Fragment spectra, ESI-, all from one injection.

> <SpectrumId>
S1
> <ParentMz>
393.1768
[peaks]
59.0138 [100.0] [C2H3O2-]
61.9884 [11.4]
71.0139 [24.9] [C3H3O2-]
85.0296 [11.7] [C4H5O2-]
89.0246 [25.2] [C3H5O3-]
101.0247 [10.8] [C4H5O3-]
113.0247 [16.6] [C5H5O3-]
119.0352 [8.2] [C4H7O4-]
143.0715 [9.0] [C7H11O3-]
333.1559 [10.2] [C15H25O8- (loss of C2H4O2)]
//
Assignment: Tentative composition C17H29O10-. Collision energy 27.5.

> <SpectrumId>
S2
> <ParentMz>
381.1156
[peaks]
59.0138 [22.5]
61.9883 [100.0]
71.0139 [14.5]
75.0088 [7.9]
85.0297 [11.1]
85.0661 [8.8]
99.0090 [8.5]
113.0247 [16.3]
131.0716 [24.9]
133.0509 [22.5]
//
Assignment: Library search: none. Candidate ion formulas, none certain: C13H21N2O11-, score 0.15. By mass alone: 133.0509 C5H9O4-, 131.0716 C6H11O3-, 113.0247 C5H5O3-, 99.0090 C4H3O3-, 85.0661 C5H9O-, 85.0297 C4H5O2-, 75.0088 C2H3O3-, 71.0139 C3H3O2-, 59.0138 C2H3O2-. Collision energy 27.5.

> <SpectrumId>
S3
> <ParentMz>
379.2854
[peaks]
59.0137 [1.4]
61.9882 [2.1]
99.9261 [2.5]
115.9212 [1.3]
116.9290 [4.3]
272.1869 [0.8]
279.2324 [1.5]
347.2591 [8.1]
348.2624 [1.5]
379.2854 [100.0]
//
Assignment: Tentative composition C23H39O4-. Collision energy 27.5.

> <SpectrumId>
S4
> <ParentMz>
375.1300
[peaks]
59.0138 [100.0] [C2H3O2-]
138.0325 [7.1]
153.0560 [61.0] [C8H9O3-]
//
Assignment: Likely vanilloloside, COc1cc(CO)ccc1OC1OC(CO)C(O)C(O)C1O or a close isomer (C14H20O8, [M+CH3COO]-). Collision energy 27.5.
Candidates for C14H20O8 [M+CH3COO]-, with the chance of each: vanilloloside, COc1cc(CO)ccc1OC1OC(CO)C(O)C(O)C1O, p=87%; something else, p=13%

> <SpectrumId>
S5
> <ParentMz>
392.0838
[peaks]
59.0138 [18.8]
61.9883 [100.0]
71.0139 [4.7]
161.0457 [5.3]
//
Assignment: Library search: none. Candidate ion formulas, none certain: C14H18NO12-, score 0.30; C15H22NO7S2-, score 0.29. By mass alone: 161.0457 C6H9O5-, 59.0138 C2H3O2-. Collision energy 27.5.

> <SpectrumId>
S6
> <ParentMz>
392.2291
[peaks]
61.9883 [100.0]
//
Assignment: Tentative composition C18H34NO8-. Collision energy 27.5.

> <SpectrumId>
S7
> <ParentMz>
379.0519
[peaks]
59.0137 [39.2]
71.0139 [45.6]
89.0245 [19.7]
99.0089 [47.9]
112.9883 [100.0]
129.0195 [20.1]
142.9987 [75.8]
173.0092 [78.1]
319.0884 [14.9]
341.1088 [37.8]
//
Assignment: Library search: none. Candidate ion formulas, none certain: C13H15O13-, score 0.70. If right, neutral C13H16O13, [M-H]-. Assuming C13H15O13-: main product ions: 173.0092 C6H5O6-, 142.9987 C5H3O5-, 129.0195 C5H5O4-, 112.9883 C4HO4-, 99.0089 C4H3O3-, 89.0245 C3H5O3-, 71.0139 C3H3O2-, 59.0137 C2H3O2-. Collision energy 27.5.

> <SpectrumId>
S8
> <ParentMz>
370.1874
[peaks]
61.9883 [100.0]
121.0298 [6.0] [C7H5O2-]
//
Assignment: Tentative composition C18H28NO7-. Collision energy 27.5.

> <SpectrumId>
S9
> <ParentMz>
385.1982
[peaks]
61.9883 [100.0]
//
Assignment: Tentative composition C18H29N2O7-. Collision energy 27.5.

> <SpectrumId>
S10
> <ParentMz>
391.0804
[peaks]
59.0138 [65.6] [C2H3O2-]
61.9884 [18.7]
71.0139 [27.4] [C3H3O2-]
134.0376 [35.2] [C8H6O2-•]
160.0169 [58.9]
175.0402 [100.0] [C10H7O3-]
193.0508 [54.9] [C10H9O4- (loss of C6H11ClO5)]
235.0613 [29.3] [C12H11O5- (loss of C4H9ClO4)]
295.0830 [26.7] [C14H15O7- (loss of C2H5ClO2)]
355.1036 [44.3] [C16H19O9- (loss of HCl)]
//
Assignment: Tentative composition C16H20ClO9-. Collision energy 27.5.

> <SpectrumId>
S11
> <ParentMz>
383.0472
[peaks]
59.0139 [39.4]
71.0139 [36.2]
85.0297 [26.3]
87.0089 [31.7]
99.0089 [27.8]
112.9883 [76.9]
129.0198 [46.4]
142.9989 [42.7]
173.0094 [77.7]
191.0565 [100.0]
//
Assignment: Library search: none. Candidate ion formulas, none certain: C13H11N4O10-, score 0.48; C12H15O14-, score 0.27; C13H19O9S2-, score 0.18. By mass alone: 173.0094 C6H5O6-, 142.9989 C5H3O5-, 129.0198 C5H5O4-, 99.0089 C4H3O3-, 87.0089 C3H3O3-, 85.0297 C4H5O2-, 71.0139 C3H3O2-, 59.0139 C2H3O2-. Collision energy 27.5.

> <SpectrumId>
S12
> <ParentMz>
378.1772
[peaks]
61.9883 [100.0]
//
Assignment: Tentative composition C16H28NO9-. Collision energy 27.5.

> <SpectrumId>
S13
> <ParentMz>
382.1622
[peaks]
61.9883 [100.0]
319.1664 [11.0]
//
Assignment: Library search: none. Candidate ion formulas, none certain: C17H24N3O7-, score 0.27. Collision energy 27.5.

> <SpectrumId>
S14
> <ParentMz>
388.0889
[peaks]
59.0138 [8.9] [C2H3O2-]
61.9883 [100.0]
71.0140 [4.6] [C3H3O2-]
89.0247 [4.2] [C3H5O3-]
210.0511 [4.2]
225.0760 [6.1]
226.0807 [7.9]
//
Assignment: Tentative composition C15H18NO11-. Collision energy 27.5.

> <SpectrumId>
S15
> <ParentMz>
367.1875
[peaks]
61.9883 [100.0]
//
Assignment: Tentative composition C18H27N2O6-. Collision energy 27.5.

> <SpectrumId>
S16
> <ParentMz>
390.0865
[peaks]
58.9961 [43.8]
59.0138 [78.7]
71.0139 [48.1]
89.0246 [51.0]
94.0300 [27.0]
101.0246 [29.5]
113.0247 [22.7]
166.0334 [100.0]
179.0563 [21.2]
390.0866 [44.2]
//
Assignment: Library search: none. Candidate ion formulas, none certain: C15H20NO9S-, score 0.75. If right, neutral C15H21NO9S, [M-H]-. Assuming C15H20NO9S-: peaks explained: 179.0563 C6H11O6-, 166.0334 C8H8NOS-, 113.0247 C5H5O3-, 101.0246 C4H5O3-, 94.0300 C5H4NO-, 89.0246 C3H5O3-, 71.0139 C3H3O2-, 59.0138 C2H3O2-, 58.9961 C2H3S-. Collision energy 27.5.

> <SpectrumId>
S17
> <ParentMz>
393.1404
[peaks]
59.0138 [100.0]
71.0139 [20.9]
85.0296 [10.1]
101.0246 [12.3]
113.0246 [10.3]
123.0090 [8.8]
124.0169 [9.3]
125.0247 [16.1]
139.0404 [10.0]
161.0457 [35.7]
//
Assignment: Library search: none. Candidate ion formulas, none certain: C16H25O11-, score 0.68. Assuming C16H25O11-: fragments: 161.0457 C6H9O5-, 139.0404 C7H7O3-, 125.0247 C6H5O3-, 113.0246 C5H5O3-, 101.0246 C4H5O3-, 85.0296 C4H5O2-, 71.0139 C3H3O2-, 59.0138 C2H3O2-. Collision energy 27.5.

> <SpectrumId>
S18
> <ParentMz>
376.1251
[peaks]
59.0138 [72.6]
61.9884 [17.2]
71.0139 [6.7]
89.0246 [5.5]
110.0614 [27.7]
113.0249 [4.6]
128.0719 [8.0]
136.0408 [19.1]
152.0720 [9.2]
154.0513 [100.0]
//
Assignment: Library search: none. Candidate ion formulas, none certain: C15H22NO10-, score 0.76; C16H26NO5S2-, score 0.18. Assuming C15H22NO10-: fragments: 154.0513 C7H8NO3-, 152.0720 C8H10NO2-, 136.0408 C7H6NO2-, 128.0719 C6H10NO2-, 113.0249 C5H5O3-, 110.0614 C6H8NO-, 89.0246 C3H5O3-, 71.0139 C3H3O2-, 59.0138 C2H3O2-. Collision energy 27.5.

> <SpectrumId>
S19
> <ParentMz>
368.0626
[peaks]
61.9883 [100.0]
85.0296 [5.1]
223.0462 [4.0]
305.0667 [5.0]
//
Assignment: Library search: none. Candidate ion formulas, none certain: C15H14NO10-, score 0.66; C16H13ClF2N3O3-, score 0.34. By mass alone: 85.0296 C4H5O2-. Collision energy 27.5.

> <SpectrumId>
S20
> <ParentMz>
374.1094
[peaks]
59.0138 [41.7] [C2H3O2-]
61.9883 [22.5]
71.0139 [9.5] [C3H3O2-]
89.0246 [11.1] [C3H5O3-]
108.0457 [42.7] [C6H6NO-]
150.0325 [17.0] [C8H6O3-•]
152.0355 [100.0] [C7H6NO3-]
165.0558 [24.4] [C9H9O3-]
213.0770 [7.8] [C10H13O5- (loss of C5H7NO5)]
217.0031 [14.1]
//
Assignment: Tentative composition C15H20NO10-. Collision energy 27.5.

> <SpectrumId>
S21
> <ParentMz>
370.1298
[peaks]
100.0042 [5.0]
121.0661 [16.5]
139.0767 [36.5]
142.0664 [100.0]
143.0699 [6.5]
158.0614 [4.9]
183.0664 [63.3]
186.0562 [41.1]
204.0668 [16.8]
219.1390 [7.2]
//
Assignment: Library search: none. Candidate ion formulas, none certain: C20H20NO6-, score 0.75. If right, neutral C20H21NO6, [M-H]-. Assuming C20H20NO6-: assigned ions: 204.0668 C11H10NO3-, 186.0562 C11H8NO2-, 183.0664 C9H11O4-, 158.0614 C10H8NO-, 142.0664 C10H8N-, 139.0767 C8H11O2-, 121.0661 C8H9O-, 100.0042 C3H2NO3-. Collision energy 27.5.

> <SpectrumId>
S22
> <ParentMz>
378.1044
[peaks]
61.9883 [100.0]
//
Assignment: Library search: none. Candidate ion formulas, none certain: C14H20NO11-, score 0.75. Collision energy 27.5.

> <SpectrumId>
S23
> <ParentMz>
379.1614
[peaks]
85.0296 [5.4] [C4H5O2-]
113.0247 [4.9] [C5H5O3-]
115.0767 [100.0] [C6H11O2-]
116.0801 [4.1]
263.0772 [4.9] [C10H15O8- (loss of C6H12O2)]
379.1611 [24.2] [C16H27O10- precursor]
//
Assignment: Ion C16H27O10-, likely [M-H]- of C16H28O10; structure open. Collision energy 27.5.

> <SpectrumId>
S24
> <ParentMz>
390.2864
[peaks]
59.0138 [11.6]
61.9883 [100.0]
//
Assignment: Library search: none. Candidate ion formulas, none certain: C20H40NO6-, score 0.51. By mass alone: 59.0138 C2H3O2-. Collision energy 27.5.

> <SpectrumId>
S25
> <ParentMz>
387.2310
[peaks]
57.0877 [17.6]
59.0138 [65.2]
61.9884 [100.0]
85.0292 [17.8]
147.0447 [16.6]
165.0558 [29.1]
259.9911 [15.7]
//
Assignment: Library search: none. Formula: undetermined. By mass alone: 85.0292 C4H5O2-, 59.0138 C2H3O2-. Collision energy 27.5.

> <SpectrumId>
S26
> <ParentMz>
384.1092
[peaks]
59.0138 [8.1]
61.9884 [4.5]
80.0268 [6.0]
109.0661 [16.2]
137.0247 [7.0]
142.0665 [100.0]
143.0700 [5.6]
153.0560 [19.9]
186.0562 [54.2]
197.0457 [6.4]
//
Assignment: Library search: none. Candidate ion formulas, none certain: C20H18NO7-, score 0.50. If right, neutral C20H19NO7, [M-H]-. Assuming C20H18NO7-: fragments: 197.0457 C9H9O5-, 186.0562 C11H8NO2-, 153.0560 C8H9O3-, 142.0665 C10H8N-, 137.0247 C7H5O3-, 109.0661 C7H9O-, 59.0138 C2H3O2-. Collision energy 27.5.

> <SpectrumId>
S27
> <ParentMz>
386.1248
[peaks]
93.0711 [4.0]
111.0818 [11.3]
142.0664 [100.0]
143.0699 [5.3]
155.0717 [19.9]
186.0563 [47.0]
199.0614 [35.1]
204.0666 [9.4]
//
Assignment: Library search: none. Candidate ion formulas, none certain: C20H20NO7-, score 0.59. If right, neutral C20H21NO7, [M-H]-. Assuming C20H20NO7-: peaks explained: 204.0666 C11H10NO3-, 199.0614 C9H11O5-, 186.0563 C11H8NO2-, 155.0717 C8H11O3-, 142.0664 C10H8N-, 111.0818 C7H11O-, 93.0711 C7H9-. Collision energy 27.5.

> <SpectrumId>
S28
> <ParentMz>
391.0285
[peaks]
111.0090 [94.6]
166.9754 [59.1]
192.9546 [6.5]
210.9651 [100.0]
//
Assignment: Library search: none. Candidate ion formulas, none certain: C10H16O14P-, score 0.58. Assuming C10H16O14P-: fragments: 210.9651 C4H4O8P-, 192.9546 C4H2O7P-, 166.9754 C3H4O6P-, 111.0090 C5H3O3-. Losses from the precursor: C6H12O6 to 210.9651. Collision energy 27.5.

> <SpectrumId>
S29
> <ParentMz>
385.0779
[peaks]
57.0345 [12.3] [C3H5O-]
59.0138 [8.2] [C2H3O2- acetate or sugar cross-ring ion]
85.0296 [100.0] [C4H5O2-]
119.0506 [6.4] [C8H7O-]
129.0196 [8.4] [C5H5O4-]
147.0301 [10.6] [C5H7O5-]
174.0173 [15.9] [C6H6O6-•]
191.0200 [28.4] [C6H7O7- (*C(C(=O)O)C(O)C(O)C(O)C(=O)O)]
209.0303 [25.6] [C6H9O8- (*OC(C(=O)O)C(O)C(O)C(O)C(=O)O)]
223.0455 [13.2] [C7H11O8- (loss of C9H6O3)]
//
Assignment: Likely O-Feruloylgalactaric acid, COc1cc(C=CC(=O)OC(C(=O)O)C(O)C(O)C(O)C(=O)O)ccc1O (C16H18O11, [M-H]-). Class: Organooxygen compounds. Collision energy 27.5.
Candidates for C16H18O11 [M-H]-, with the chance of each: O-Feruloylgalactaric acid, COc1cc(C=CC(=O)OC(C(=O)O)C(O)C(O)C(O)C(=O)O)ccc1O, p=80%; something else, p=20%

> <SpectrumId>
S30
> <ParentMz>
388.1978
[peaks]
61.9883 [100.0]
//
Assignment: Tentative composition C18H30NO8-. Collision energy 27.5.

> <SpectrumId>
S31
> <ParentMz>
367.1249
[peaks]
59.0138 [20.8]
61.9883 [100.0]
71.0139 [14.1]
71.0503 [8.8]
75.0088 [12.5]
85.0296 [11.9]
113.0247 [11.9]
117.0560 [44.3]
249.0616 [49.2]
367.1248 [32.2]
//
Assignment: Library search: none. Formula: undetermined. By mass alone: 117.0560 C5H9O3-, 113.0247 C5H5O3-, 85.0296 C4H5O2-, 75.0088 C2H3O3-, 71.0503 C4H7O-, 71.0139 C3H3O2-, 59.0138 C2H3O2-. Collision energy 27.5.

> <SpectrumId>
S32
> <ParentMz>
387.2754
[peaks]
59.0138 [100.0] [C2H3O2-]
61.9883 [8.4]
253.2174 [8.1] [C16H29O2- (loss of C5H10O4)]
//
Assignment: Likely the lipid MG 16:1 (C19H36O4, [M+CH3COO]-). Collision energy 27.5.

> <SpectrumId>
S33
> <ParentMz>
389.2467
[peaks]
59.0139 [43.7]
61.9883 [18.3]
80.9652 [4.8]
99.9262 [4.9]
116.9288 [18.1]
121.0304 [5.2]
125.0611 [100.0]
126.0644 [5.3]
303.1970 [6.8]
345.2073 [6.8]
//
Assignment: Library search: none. Formula: undetermined. By mass alone: 125.0611 C7H9O2-, 59.0139 C2H3O2-. Collision energy 27.5.

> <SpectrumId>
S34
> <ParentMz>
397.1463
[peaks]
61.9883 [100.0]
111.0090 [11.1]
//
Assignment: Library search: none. Candidate ion formulas, none certain: C14H25N2O11-, score 0.63; C15H29N2O6S2-, score 0.08. By mass alone: 111.0090 C5H3O3-. Collision energy 27.5.

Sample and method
Organism listed for the study: Ziziphus jujuba
Mass spectrometer: Q Exactive
Data set: Reference metabolome of Ziziphus jujuba, several tissues, redundant spectra removed
